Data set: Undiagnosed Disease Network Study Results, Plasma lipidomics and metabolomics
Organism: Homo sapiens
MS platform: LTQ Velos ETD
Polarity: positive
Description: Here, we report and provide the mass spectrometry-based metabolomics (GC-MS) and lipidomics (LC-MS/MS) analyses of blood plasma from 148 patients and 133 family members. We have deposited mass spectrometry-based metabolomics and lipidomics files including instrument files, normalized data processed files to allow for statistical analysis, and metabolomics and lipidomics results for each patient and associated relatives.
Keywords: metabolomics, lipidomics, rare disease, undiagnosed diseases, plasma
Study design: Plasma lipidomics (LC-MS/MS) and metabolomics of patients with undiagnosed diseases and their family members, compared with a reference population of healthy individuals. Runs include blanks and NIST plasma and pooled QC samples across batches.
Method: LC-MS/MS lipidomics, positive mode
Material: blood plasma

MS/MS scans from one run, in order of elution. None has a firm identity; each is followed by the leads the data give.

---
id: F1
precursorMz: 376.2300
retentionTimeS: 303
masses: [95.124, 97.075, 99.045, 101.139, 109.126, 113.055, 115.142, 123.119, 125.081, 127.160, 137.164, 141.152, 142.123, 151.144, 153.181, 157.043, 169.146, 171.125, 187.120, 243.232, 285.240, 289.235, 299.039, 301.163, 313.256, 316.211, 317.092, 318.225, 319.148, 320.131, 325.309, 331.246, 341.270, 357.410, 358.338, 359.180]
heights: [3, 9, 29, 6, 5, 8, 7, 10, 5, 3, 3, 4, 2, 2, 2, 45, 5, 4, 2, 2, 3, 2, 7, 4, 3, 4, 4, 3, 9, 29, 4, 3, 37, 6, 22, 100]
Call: By mass alone: 125.081 C5H9N4+, 97.075 C5H9N2+. No confident formula. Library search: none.

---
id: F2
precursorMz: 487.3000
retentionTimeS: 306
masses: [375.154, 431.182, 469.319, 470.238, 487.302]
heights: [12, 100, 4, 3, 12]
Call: Best ion formula, uncertain: C29H44O4P+. This scan alone may not settle the call. Much of the strong signal is not assigned to this ion.

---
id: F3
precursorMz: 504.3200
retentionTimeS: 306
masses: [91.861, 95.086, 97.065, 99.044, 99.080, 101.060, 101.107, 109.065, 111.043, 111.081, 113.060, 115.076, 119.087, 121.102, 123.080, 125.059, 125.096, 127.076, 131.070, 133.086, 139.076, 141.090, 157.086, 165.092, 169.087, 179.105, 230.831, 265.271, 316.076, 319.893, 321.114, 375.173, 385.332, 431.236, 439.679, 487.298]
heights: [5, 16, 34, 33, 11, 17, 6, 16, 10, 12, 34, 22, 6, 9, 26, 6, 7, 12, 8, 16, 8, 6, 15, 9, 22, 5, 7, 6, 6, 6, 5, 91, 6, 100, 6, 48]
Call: By mass alone: 169.087 C9H13O3+, 115.076 C6H11O2+, 95.086 C7H11+. No confident formula. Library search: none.
